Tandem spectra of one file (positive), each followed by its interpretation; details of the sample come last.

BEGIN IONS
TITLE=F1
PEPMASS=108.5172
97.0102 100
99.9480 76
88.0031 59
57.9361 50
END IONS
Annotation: Reads as inorganic or metal-containing ion. A better scan would help confirm this. (p = 0.78). RT = 12.2 min

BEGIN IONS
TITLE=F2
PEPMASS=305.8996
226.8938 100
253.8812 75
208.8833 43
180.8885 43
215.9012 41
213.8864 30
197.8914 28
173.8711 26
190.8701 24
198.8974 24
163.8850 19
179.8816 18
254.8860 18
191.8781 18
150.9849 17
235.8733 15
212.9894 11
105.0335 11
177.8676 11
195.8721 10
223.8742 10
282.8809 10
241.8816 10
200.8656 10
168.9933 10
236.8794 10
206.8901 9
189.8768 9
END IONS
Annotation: Reads as inorganic or metal-containing ion. (p = 0.80). RT = 12.4 min

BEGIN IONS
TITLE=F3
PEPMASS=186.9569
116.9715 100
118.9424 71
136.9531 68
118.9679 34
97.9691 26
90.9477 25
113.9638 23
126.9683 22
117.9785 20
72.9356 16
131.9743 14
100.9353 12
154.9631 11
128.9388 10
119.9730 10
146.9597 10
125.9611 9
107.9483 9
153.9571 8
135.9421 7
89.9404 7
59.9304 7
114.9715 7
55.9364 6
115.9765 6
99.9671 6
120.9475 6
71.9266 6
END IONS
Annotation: Reads as inorganic or metal-containing ion. (p = 0.80). RT = 12.4 min

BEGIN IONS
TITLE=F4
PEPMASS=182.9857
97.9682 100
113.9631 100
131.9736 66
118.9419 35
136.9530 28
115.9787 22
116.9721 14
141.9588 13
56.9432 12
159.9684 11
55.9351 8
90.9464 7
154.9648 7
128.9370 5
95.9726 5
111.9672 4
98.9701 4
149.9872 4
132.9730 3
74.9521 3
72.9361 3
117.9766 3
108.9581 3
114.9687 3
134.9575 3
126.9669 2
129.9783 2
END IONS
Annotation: Reads as inorganic or metal-containing ion. (p = 0.80). RT = 12.4 min

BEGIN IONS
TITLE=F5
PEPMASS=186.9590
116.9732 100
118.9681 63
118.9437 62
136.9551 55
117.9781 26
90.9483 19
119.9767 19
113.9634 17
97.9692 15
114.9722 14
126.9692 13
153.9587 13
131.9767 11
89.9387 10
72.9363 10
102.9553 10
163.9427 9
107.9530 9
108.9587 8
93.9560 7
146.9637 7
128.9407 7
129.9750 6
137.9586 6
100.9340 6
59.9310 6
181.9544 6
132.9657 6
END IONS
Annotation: Reads as inorganic or metal-containing ion. (p = 0.80). RT = 12.5 min

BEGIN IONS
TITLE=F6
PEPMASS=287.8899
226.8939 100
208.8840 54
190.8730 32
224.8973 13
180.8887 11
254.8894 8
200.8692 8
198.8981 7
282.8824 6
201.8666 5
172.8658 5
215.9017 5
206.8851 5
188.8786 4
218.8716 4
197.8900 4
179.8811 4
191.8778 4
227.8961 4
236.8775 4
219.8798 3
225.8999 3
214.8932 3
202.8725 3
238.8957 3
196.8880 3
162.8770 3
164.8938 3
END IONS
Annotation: Reads as inorganic or metal-containing ion. (p = 0.80). RT = 12.5 min

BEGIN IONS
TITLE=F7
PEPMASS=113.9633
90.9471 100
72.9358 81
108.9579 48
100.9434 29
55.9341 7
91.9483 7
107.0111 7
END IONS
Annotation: Reads as inorganic or metal-containing ion. (p = 0.80). RT = 12.4 min

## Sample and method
MS platform: maXis
This injection: run type: blank; method: C18 RP-UPLC maXis Impact positive mode
Repository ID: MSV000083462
